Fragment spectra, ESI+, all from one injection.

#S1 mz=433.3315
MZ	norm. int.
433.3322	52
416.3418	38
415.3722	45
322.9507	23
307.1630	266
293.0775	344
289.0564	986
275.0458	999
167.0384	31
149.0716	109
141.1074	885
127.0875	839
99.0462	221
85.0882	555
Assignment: Best ion formula, uncertain: C27H45O4+. A better scan would help confirm this. Some main peaks are unassigned, so the spectrum may be mixed. Observed at 861 s.

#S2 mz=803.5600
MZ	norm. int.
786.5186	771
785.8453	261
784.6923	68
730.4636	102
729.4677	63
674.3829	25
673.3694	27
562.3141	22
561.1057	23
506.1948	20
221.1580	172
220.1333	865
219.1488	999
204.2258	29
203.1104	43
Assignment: [M+NH4]+ of C48H69N3O6; a weak lead is Irganox 3114, CC(C)(C)c1cc(Cn2c(=O)n(Cc3cc(C(C)(C)C)c(O)c(C(C)(C)C)c3)c(=O)n(Cc3cc(C(C)(C)C)c(O)c(C(C)(C)C)c3)c2=O)cc(C(C)(C)C)c1O or something close to it. The selected precursor is its M+2 isotope peak. Estimated probability 0.52. Observed at 865 s.

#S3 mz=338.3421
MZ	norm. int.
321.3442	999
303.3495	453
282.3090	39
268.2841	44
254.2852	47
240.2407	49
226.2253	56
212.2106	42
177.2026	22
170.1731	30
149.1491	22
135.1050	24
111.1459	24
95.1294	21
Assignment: Ion formula C22H44NO+; adduct and structure open. A better scan would help confirm this. Some main peaks are unassigned, so the spectrum may be mixed. Observed at 865 s.

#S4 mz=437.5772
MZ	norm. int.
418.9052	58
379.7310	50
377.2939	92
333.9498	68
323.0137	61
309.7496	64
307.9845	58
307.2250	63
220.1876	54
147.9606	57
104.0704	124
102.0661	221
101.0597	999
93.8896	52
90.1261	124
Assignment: Fragments with one fitting formula: 104.0704 C4H10NO2+, 102.0661 C3H8N3O+, 101.0597 C5H9O2+. Formula: undetermined. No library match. Observed at 866 s.

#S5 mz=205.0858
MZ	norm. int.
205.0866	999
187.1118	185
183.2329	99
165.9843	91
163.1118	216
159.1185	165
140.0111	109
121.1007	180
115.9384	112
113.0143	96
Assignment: Best ion formula, uncertain: C12H13O3+. A better scan would help confirm this. Observed at 868 s.

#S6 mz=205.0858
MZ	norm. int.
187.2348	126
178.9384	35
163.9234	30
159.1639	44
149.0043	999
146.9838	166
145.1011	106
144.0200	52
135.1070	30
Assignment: Best ion formula, uncertain: C12H13O3+. A better scan would help confirm this. Some main peaks are unassigned, so the spectrum may be mixed. Observed at 869 s.

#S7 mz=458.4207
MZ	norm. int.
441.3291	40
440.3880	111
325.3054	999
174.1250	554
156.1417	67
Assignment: Ion formula C27H56NO4+; adduct and structure open. A better scan would help confirm this. Observed at 875 s.

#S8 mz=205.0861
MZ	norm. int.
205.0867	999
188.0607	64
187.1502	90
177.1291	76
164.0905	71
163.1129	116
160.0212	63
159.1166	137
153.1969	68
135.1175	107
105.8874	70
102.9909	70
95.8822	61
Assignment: Best ion formula, uncertain: C12H13O3+. A better scan would help confirm this. Observed at 877 s.

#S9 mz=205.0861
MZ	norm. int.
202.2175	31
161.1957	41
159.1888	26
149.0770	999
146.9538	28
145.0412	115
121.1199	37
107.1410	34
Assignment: Ion formula C12H13O3+; adduct and structure open. A better scan would help confirm this. Some main peaks are unassigned, so the spectrum may be mixed. Observed at 878 s.

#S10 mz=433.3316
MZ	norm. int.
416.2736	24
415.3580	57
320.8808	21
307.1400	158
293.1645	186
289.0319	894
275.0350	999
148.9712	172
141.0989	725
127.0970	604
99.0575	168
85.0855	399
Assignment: Ion formula C27H45O4+; adduct and structure open. A better scan would help confirm this. Some main peaks are unassigned, so the spectrum may be mixed. Observed at 881 s.

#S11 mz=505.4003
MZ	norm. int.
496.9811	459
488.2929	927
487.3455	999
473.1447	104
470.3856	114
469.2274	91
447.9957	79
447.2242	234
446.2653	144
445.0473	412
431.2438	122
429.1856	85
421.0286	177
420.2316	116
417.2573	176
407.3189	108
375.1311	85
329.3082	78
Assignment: Best ion formula, uncertain: C30H53N2O4+. A better scan would help confirm this. Some main peaks are unassigned, so the spectrum may be mixed. Observed at 882 s.

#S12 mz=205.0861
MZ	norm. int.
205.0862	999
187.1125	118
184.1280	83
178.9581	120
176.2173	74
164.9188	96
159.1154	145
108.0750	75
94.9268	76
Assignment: Best ion formula, uncertain: C12H13O3+. A better scan would help confirm this. Observed at 887 s.

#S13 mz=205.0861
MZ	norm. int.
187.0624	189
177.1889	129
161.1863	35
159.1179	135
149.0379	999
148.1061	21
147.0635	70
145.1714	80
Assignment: Best ion formula, uncertain: C12H13O3+. A better scan would help confirm this. Observed at 887 s.

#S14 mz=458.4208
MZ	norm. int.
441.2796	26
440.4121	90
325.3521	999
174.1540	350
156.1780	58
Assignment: Ion formula C27H56NO4+; adduct and structure open. A better scan would help confirm this. Observed at 891 s.

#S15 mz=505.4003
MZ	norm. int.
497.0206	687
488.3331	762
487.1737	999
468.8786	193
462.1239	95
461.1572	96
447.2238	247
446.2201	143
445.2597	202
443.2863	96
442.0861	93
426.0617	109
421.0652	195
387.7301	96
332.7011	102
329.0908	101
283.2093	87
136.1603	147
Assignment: Best ion formula, uncertain: C30H53N2O4+. A better scan would help confirm this. Some main peaks are unassigned, so the spectrum may be mixed. Observed at 893 s.

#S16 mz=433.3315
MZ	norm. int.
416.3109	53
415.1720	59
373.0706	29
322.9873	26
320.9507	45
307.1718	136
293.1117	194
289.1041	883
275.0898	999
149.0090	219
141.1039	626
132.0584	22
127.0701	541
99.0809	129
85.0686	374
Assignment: Best ion formula, uncertain: C27H45O4+. A better scan would help confirm this. Some main peaks are unassigned, so the spectrum may be mixed. Observed at 894 s.

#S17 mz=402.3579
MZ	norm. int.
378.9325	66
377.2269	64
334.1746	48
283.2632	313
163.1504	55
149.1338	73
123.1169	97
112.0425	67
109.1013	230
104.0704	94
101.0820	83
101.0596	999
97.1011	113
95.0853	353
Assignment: C23H48NO4+; most likely C23H44O4 as [M+NH4]+. No structure assigned. Likely class: Fatty Acyls. Estimated probability 0.73. Observed at 894 s.
Fragment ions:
  m/z 95.0853 C7H11+
  m/z 97.1011 C7H13+
  m/z 101.0596 C5H9O2+
  m/z 109.1013 C8H13+
  m/z 123.1169 C9H15+
  m/z 283.2632 C18H35O2+

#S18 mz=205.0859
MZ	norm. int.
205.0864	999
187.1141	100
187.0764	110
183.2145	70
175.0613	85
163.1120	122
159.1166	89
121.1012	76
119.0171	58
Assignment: Best ion formula, uncertain: C12H13O3+. Observed at 901 s.

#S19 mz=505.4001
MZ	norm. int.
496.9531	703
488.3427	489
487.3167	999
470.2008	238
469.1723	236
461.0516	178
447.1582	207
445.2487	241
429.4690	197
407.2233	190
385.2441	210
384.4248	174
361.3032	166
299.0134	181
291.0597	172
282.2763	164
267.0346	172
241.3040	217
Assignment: Best ion formula, uncertain: C30H53N2O4+. A better scan would help confirm this. Some main peaks are unassigned, so the spectrum may be mixed. Observed at 903 s.

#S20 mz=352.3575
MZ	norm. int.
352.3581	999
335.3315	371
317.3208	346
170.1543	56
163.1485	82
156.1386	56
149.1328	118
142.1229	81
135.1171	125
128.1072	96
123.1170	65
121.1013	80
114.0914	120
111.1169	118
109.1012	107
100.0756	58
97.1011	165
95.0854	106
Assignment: A weak lead: FA 23:1 amide, C23H45NO, [M+H]+. Estimated probability 0.52. Observed at 903 s.
Fragment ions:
  m/z 95.0854 C7H11+
  m/z 97.1011 C7H13+
  m/z 100.0756 C5H10NO+
  m/z 109.1012 C8H13+
  m/z 111.1169 C8H15+
  m/z 114.0914 C6H12NO+
  m/z 121.1013 C9H13+
  m/z 123.1170 C9H15+
  m/z 128.1072 C7H14NO+
  m/z 135.1171 C10H15+
  m/z 142.1229 C8H16NO+
  m/z 149.1328 C11H17+
  m/z 156.1386 C9H18NO+
  m/z 163.1485 C12H19+
  m/z 170.1543 C10H20NO+
  m/z 317.3208 C23H41+
  m/z 335.3315 C23H43O+
  m/z 352.3581 precursor

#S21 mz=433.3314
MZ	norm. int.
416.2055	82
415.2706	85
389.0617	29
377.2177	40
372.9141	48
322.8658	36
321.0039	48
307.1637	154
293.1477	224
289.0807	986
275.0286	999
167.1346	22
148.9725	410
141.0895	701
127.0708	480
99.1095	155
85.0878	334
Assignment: Best ion formula, uncertain: C27H45O4+. A better scan would help confirm this. Some main peaks are unassigned, so the spectrum may be mixed. Observed at 905 s.

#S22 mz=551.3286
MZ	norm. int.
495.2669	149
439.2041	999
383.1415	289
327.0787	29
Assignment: [M+H]+ of C34H47O4P; best candidate, uncertain: bis(2,4-ditert-butylphenyl) phenyl phosphate, CC(C)(C)c1ccc(OP(=O)(Oc2ccccc2)Oc2ccc(C(C)(C)C)cc2C(C)(C)C)c(C(C)(C)C)c1. Likely class: Organic phosphoric acids and derivatives. Estimated probability 0.55. Observed at 907 s.
Structure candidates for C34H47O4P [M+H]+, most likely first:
  55% bis(2,4-ditert-butylphenyl) phenyl phosphate, CC(C)(C)c1ccc(OP(=O)(Oc2ccccc2)Oc2ccc(C(C)(C)C)cc2C(C)(C)C)c(C(C)(C)C)c1
  45% not listed
Fragment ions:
  m/z 383.1415 C22H24O4P+
  m/z 439.2041 C26H32O4P+
  m/z 495.2669 C30H40O4P+

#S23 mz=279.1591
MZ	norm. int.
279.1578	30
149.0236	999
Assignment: C16H23O4+; most likely C16H22O4 as [M+H]+. No structure assigned. Likely class: Benzene and substituted derivatives. Estimated probability 0.79. Observed at 907 s.
Structure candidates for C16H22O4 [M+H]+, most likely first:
  30% Dibutyl phthalate, CCCCOC(=O)c1ccccc1C(=O)OCCCC
  7% Diisobutyl phthalate, CC(C)COC(=O)c1ccccc1C(=O)OCC(C)C
  6% Octyl hydrogen phthalate, CCCCCCCCOC(=O)c1ccccc1C(=O)O
  57% not listed
Fragment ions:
  m/z 149.0236 C8H5O3+
  m/z 279.1578 precursor

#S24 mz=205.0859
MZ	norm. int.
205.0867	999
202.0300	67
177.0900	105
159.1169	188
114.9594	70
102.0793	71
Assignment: Ion formula C12H13O3+; adduct and structure open. A better scan would help confirm this. Observed at 910 s.

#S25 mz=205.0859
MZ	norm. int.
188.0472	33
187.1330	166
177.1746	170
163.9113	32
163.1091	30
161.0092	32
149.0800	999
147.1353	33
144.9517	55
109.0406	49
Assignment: Best ion formula, uncertain: C12H13O3+. A better scan would help confirm this. Some main peaks are unassigned, so the spectrum may be mixed. Observed at 911 s.

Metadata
MS platform: LTQ Velos ETD
This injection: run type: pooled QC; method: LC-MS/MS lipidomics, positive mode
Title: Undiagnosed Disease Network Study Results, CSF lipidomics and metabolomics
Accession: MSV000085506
